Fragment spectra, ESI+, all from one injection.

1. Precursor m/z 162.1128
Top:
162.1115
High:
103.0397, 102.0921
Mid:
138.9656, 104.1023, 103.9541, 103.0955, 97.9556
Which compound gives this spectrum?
Ion C7H16NO3+, likely [M]+ of C7H16NO3; structure open. A better scan would help confirm this. It comes off at 16 s.
Peak formulas, by exact mass: 102.0921 C5H12NO+ (loss of C2H4O2) | 103.0397 C4H7O3+ (loss of C3H9N) | 162.1115 C7H16NO3+ (precursor)
Candidates for C7H16NO3 [M]+, with the chance of each: CC(=O)OC(O)C[N+](C)(C)C (in silico) 12% | Carnitine, C[N+](C)(C)CC(O)CC(=O)O 10% | (2-hydroxy-3-methoxy-3-oxopropyl)-trimethylazanium, COC(=O)C(O)C[N+](C)(C)C 6% | not listed 72%

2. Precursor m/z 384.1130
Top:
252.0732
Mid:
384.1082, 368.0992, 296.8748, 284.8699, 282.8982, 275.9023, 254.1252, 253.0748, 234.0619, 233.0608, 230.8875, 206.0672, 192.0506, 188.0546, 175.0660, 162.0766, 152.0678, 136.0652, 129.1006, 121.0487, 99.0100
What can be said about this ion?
[M+H]+ of C14H17N5O8; best candidate, uncertain: S-N6-succinyladenosine, O=C(O)CC(Nc1ncnc2c1ncn2C1OC(CO)C(O)C1O)C(=O)O. It comes off at 38 s.
Peak formulas, by exact mass: 121.0487 C4H9O4+ | 206.0672 C8H8N5O2+ | 252.0732 C9H10N5O4+ | 254.1252 C10H16N5O3+
Candidates for C14H17N5O8 [M+H]+, with the chance of each: S-N6-succinyladenosine, O=C(O)CC(Nc1ncnc2c1ncn2C1OC(CO)C(O)C1O)C(=O)O 67% | not listed 33%

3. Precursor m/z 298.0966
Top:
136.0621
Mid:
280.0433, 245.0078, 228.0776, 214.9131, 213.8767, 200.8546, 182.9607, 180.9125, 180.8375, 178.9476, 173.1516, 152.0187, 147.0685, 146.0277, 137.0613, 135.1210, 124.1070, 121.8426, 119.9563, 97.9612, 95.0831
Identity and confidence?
Tentative composition C11H16N5O3S+. It comes off at 54 s.
Peak formulas, by exact mass: 136.0621 C5H6N5+ | 146.0277 C5H8NO2S+ | 147.0685 C4H11N4S+ | 228.0776 C9H14N3O2S+ (loss of C2H2N2O)

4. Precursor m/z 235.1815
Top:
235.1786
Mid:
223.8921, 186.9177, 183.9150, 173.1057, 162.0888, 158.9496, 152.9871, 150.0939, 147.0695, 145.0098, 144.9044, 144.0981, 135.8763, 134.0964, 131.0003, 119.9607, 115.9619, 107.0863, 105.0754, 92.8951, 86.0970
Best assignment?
Small ions: 134.0964 C9H12N+, 107.0863 C8H11+, 86.0970 C5H12N+. Possible markers: 86.0970 (leucine or isoleucine immonium). Formula: undetermined. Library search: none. It comes off at 155 s.

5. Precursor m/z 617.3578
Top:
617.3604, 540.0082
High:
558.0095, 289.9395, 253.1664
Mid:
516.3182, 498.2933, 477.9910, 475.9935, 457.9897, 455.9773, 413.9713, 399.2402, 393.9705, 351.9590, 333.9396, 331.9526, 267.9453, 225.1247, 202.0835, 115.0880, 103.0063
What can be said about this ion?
Tentative composition C26H49N8O9+. A better scan would help confirm this. Much of the strong signal is not assigned to this ion. It comes off at 192 s.

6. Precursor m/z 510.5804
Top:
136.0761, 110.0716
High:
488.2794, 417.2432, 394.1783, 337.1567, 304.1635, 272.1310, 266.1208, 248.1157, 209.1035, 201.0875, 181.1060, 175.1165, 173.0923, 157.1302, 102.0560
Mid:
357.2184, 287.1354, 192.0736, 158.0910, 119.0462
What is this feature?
Small ions: 136.0761 C8H10NO+, 102.0560 C4H8NO2+. Possible markers: 136.0761 (tyrosine immonium). Formula: undetermined. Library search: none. It comes off at 193 s.

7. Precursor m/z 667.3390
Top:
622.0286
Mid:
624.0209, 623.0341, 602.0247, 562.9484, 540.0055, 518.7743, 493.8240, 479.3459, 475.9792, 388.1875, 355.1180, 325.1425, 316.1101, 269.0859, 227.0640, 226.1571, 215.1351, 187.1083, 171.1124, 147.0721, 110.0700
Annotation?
Formula: undetermined. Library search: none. It comes off at 221 s.

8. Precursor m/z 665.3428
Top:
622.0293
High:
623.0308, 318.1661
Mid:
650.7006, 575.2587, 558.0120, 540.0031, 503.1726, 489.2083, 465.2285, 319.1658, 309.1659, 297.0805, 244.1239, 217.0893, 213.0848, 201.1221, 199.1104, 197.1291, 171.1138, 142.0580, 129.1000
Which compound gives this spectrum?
Ion C31H49N6O10+, likely [M+H]+ of C31H48N6O10; structure open. A better scan would help confirm this. It comes off at 242 s.
Peak formulas, by exact mass: 171.1138 C8H15N2O2+ | 197.1291 C10H17N2O2+ | 199.1104 C14H15O+ | 201.1221 C9H17N2O3+ | 244.1239 C5H18N5O6+ | 318.1661 C13H24N3O6+ | 575.2587 C29H39N2O10+ (loss of C2H10N4)

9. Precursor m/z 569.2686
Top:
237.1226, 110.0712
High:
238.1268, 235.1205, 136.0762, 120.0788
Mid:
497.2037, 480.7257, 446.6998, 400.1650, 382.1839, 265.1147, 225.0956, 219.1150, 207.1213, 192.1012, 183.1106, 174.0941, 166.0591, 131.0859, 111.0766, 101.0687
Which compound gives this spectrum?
Small ions: 136.0762 C8H10NO+, 131.0859 C10H11+. Possible markers: 136.0762 (tyrosine immonium). Formula: undetermined. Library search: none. It comes off at 273 s.

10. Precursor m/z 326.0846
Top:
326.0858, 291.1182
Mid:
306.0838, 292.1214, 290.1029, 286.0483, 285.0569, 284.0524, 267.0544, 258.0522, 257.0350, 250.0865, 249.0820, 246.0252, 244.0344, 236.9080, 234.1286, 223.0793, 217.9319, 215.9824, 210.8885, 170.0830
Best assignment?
[M+H]+ of C18H13ClFN3; best candidate, uncertain: Midazolam, Cc1ncc2n1-c1ccc(Cl)cc1C(c1ccccc1F)=NC2. It comes off at 299 s.

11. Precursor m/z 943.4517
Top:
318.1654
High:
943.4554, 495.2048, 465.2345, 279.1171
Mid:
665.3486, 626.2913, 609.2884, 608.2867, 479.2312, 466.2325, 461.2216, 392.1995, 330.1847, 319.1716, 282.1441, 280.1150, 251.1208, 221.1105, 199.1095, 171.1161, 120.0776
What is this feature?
Tentative composition C45H67N8O12S+. It comes off at 310 s.
Peak formulas, by exact mass: 171.1161 C13H15+ | 943.4554 C45H67N8O12S+ (precursor)

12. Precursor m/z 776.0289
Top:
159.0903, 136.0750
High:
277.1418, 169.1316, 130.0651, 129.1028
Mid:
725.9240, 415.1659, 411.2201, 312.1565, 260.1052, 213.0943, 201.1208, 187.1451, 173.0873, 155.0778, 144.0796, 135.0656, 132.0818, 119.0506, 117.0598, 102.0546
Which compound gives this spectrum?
Small ions: 130.0651 C9H8N+, 129.1028 C6H13N2O+, 102.0546 C4H8NO2+. Possible markers: 130.0651 (indole methylene). Formula: undetermined. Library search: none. It comes off at 336 s.

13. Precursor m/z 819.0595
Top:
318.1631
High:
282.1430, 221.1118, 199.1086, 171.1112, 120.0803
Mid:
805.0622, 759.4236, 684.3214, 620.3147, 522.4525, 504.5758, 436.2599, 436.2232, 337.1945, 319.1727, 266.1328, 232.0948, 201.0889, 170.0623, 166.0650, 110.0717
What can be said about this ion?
Small ions: 120.0803 C8H10N+. Possible markers: 120.0803 (phenylalanine immonium). Formula: undetermined. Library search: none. It comes off at 357 s.

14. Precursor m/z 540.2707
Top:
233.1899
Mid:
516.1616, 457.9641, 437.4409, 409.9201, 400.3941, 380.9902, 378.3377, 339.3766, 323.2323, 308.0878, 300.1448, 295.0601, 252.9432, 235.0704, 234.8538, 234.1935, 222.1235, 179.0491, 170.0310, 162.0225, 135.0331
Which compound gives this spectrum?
Tentative composition C26H42N3O7S+. A better scan would help confirm this. It comes off at 381 s.
Peak formulas, by exact mass: 162.0225 C5H8NO3S+ | 222.1235 C11H16N3O2+ | 233.1899 C16H25O+ | 235.0704 C11H11N2O4+ | 323.2323 C18H31N2O3+

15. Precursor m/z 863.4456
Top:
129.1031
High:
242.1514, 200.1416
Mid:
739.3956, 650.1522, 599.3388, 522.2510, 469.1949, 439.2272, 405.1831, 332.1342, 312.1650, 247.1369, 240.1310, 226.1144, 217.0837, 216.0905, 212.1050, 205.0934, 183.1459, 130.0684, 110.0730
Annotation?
Small ions: 129.1031 C6H13N2O+. Formula: undetermined. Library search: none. It comes off at 398 s.

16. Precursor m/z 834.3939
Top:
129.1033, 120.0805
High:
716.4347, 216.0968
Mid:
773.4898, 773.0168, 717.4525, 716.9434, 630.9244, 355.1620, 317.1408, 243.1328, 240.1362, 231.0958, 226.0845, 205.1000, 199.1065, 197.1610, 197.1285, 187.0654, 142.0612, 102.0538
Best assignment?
Small ions: 120.0805 C8H10N+, 102.0538 C4H8NO2+. Possible markers: 120.0805 (phenylalanine immonium). Formula: undetermined. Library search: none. It comes off at 400 s.

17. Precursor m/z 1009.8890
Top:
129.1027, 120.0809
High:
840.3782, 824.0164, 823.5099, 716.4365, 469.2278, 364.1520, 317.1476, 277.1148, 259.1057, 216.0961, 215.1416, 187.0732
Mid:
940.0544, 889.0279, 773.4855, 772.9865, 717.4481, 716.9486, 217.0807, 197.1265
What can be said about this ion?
Small ions: 129.1027 C6H13N2O+, 120.0809 C8H10N+. Possible markers: 120.0809 (phenylalanine immonium). Formula: undetermined. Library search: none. It comes off at 402 s.

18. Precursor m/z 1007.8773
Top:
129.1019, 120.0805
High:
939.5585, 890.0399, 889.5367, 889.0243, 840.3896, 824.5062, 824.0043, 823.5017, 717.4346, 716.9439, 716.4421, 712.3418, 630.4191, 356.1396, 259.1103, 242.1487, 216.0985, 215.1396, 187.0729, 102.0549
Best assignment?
Small ions: 120.0805 C8H10N+, 102.0549 C4H8NO2+. Possible markers: 120.0805 (phenylalanine immonium). Formula: undetermined. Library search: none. It comes off at 406 s.

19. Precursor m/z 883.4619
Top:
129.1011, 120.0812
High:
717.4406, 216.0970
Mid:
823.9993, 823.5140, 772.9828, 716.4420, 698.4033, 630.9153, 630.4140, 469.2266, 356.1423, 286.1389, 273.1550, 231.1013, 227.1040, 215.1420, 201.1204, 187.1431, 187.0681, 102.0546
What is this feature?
Small ions: 120.0812 C8H10N+, 102.0546 C4H8NO2+. Possible markers: 120.0812 (phenylalanine immonium). Formula: undetermined. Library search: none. It comes off at 415 s.

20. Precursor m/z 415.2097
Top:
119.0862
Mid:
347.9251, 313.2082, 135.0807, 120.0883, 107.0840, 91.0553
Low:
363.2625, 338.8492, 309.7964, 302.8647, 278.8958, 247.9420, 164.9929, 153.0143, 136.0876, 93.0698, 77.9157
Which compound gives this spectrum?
Ion C24H31O6+, likely [M+H]+ of C24H30O6; structure open. It comes off at 465 s.
Peak formulas, by exact mass: 91.0553 C7H7+ | 93.0698 C7H9+ | 107.0840 C8H11+ | 119.0862 C9H11+ | 135.0807 C9H11O+

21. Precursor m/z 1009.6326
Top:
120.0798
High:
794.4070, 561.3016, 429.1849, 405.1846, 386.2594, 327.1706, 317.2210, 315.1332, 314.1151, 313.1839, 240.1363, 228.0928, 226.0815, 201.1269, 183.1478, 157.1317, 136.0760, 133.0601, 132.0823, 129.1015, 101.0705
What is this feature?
Small ions: 136.0760 C8H10NO+, 101.0705 C4H9N2O+. Possible markers: 136.0760 (tyrosine immonium). Formula: undetermined. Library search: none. It comes off at 477 s.

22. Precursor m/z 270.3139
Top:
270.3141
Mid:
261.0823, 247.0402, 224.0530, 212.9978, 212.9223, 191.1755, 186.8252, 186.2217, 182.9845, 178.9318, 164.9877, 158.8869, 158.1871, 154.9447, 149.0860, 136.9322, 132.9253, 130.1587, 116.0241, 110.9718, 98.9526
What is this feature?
Ion formula C18H40N+; adduct and structure open. A better scan would help confirm this. It comes off at 505 s.

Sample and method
Sample origin: Homo sapiens
Acquired on: maXis
Sample: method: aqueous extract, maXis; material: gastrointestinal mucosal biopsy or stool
Project: Human dataset
